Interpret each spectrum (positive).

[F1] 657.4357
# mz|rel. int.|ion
107.049|197|C7H7O+
149.060|176|C9H9O2+
163.112|776|C11H15O+
164.113|127|
203.144|171|
205.122|165|C13H17O2+
219.175|387|C15H23O+
267.122|999|C14H19O5+
268.126|115|
323.184|969|C18H27O5+
324.192|128|C18H28O5+•
415.172|324|C23H27O7+
433.187|753|C23H29O8+
434.190|197|
471.240|310|C27H35O7+
489.250|437|C27H37O8+
490.250|183|
527.301|318|C31H43O7+
What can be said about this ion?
Tentatively CC(C)(C)c1cc(CCC(=O)OCC(CO)(CO)COC(=O)CCc2cc(C(C)(C)C)c(O)c(C(C)(C)C)c2)cc(C(C)(C)C)c1O (C39H60O8, [M+H]+). (p = 0.62). Elutes at 6.4 min.
Structure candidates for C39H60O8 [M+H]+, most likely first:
- CC(C)(C)c1cc(CCC(=O)OCC(CO)(CO)COC(=O)CCc2cc(C(C)(C)C)c(O)c(C(C)(C)C)c2)cc(C(C)(C)C)c1O (0.62)
- CC(C)(C)c1cc(CCC(=O)OCC(C)(COC(=O)CCc2cc(C(C)(C)C)c(O)c(C(C)(C)C)c2)C(O)O)cc(C(C)(C)C)c1O (0.07)
- other (0.31)

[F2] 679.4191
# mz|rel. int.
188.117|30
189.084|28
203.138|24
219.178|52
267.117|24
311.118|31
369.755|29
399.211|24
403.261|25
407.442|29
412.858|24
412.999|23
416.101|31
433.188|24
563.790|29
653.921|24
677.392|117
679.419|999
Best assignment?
Ion formula C39H60NaO8+; adduct and structure open. This ion alone may not settle the call. Elutes at 6.4 min.

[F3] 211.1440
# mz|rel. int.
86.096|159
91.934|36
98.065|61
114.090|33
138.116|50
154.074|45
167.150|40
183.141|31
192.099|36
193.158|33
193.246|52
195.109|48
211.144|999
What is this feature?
C11H19N2O2+; most likely C11H18N2O2 as [M+H]+. No structure assigned. Elutes at 6.4 min.

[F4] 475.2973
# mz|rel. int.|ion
80.949|50|
251.045|708|C12H12O4P+
252.050|71|
261.967|44|
294.993|39|
307.114|89|
308.113|50|
351.254|40|
352.230|56|
363.132|40|
363.173|999|C20H28O4P+
364.180|102|C20H29O4P+•
366.209|37|
371.968|40|
413.481|44|
419.240|402|
420.240|98|
432.924|45|
What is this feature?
C28H44O4P+; most likely C28H43O4P as [M+H]+. No structure assigned. Likely class: Organic phosphoric acids and derivatives. (p = 0.86). Elutes at 6.5 min.
Structure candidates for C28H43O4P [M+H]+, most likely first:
- bis(2,4-ditert-butylphenyl) hydrogen phosphate, CC(C)(C)c1ccc(OP(=O)(O)Oc2ccc(C(C)(C)C)cc2C(C)(C)C)c(C(C)(C)C)c1 (0.30)
- bis(2,6-ditert-butylphenyl) hydrogen phosphate, CC(C)(C)c1cccc(C(C)(C)C)c1OP(=O)(O)Oc1c(C(C)(C)C)cccc1C(C)(C)C (0.07)
- CC(C)(C)CC(C)(C)c1ccc(OP(=O)(O)Oc2ccc(C(C)(C)CC(C)(C)C)cc2)cc1 (0.04)
- bis(3,5-ditert-butylphenyl) hydrogen phosphate, CC(C)(C)c1cc(OP(=O)(O)Oc2cc(C(C)(C)C)cc(C(C)(C)C)c2)cc(C(C)(C)C)c1 (0.03)
- other (0.56)

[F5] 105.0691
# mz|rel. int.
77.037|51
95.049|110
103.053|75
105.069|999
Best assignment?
Best ion formula, uncertain: C8H9+. Elutes at 6.5 min.

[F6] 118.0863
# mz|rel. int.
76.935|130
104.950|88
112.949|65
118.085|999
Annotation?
Ion formula C5H12NO2+; adduct and structure open. A better scan would help confirm this. Elutes at 6.6 min.

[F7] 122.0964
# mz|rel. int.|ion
77.039|45|C6H5+ loss of C2H7N
105.070|999|C8H9+ loss of NH3
109.514|124|
122.095|287|C8H12N+ precursor
Annotation?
Ion formula C8H12N+; adduct and structure open. (p = 1.00). Elutes at 6.9 min.

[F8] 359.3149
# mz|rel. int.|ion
81.069|354|C6H9+
85.102|330|C6H13+
89.061|97|
95.086|302|C7H11+
97.062|170|
99.116|80|C7H15+
109.101|291|C8H13+
111.114|111|
123.118|146|C9H15+
125.131|108|C9H17+
127.148|62|C9H19+
137.131|66|
253.018|66|
267.229|69|
267.268|683|C18H35O+ loss of C3H8O3
268.207|59|
341.304|999|C21H41O3+ loss of H2O
342.310|83|
Which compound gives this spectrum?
Likely the lipid MG 18:0 (C21H42O4, [M+H]+). (p = 0.75). Elutes at 7.0 min.

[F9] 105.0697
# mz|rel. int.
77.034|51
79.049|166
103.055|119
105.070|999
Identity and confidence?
Ion formula C8H9+; adduct and structure open. Elutes at 7.0 min.

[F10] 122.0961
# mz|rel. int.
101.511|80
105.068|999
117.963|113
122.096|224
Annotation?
Best ion formula, uncertain: C8H12N+. A better scan would help confirm this. Elutes at 7.3 min.

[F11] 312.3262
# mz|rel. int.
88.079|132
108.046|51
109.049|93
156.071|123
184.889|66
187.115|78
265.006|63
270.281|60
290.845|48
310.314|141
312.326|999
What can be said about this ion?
Best ion formula, uncertain: C20H42NO+. Elutes at 7.3 min.

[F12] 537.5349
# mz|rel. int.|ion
254.255|56|
281.296|220|C18H37N2+
282.279|999|C18H36NO+
283.283|141|
299.307|454|C18H39N2O+
300.312|128|
310.310|57|C20H40NO+
344.976|36|
537.535|275|C34H69N2O2+ precursor
Identity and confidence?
Tentatively N-[2-(hexadecanoylamino)ethyl]hexadecanamide, CCCCCCCCCCCCCCCC(=O)NCCNC(=O)CCCCCCCCCCCCCCC or a related isomer (C34H68N2O2, [M+H]+). (p = 0.65). Elutes at 7.5 min.
Structure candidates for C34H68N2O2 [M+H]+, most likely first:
- N-[2-(hexadecanoylamino)ethyl]hexadecanamide, CCCCCCCCCCCCCCCC(=O)NCCNC(=O)CCCCCCCCCCCCCCC (0.65)
- other (0.35)

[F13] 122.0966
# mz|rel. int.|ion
79.055|91|C6H7+ loss of C2H5N
98.939|68|
105.040|65|
105.070|999|C8H9+ loss of NH3
105.119|61|
106.074|315|
122.096|262|C8H12N+ precursor
What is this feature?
Ion formula C8H12N+; adduct and structure open. Likely class: Benzene and substituted derivatives. A better scan would help confirm this. (p = 0.96). Elutes at 7.5 min.

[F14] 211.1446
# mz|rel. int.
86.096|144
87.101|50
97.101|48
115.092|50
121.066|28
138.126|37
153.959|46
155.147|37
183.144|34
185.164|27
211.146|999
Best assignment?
By mass alone: 97.101 C7H13+, 86.096 C5H12N+. Formula: undetermined. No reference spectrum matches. Elutes at 7.5 min.

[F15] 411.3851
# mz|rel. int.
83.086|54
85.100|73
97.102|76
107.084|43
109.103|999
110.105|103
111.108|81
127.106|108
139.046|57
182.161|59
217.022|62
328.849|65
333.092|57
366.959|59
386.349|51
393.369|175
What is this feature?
Ion formula C26H51O3+; adduct and structure open. A better scan would help confirm this. Much of the strong signal is not assigned to this ion. Elutes at 7.7 min.

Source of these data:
Species named by the depositors: Homo sapiens
Acquired on: maXis
Run details: medium: reinforced clostridial medium; material: culture supernatant; method: C18 reverse phase, positive ESI, maXis Impact HD; extract: SPE, 100% methanol elution; setting: anaerobic; strain: Propionibacterium acnes HL005PA1
Title: HMP cultures full set
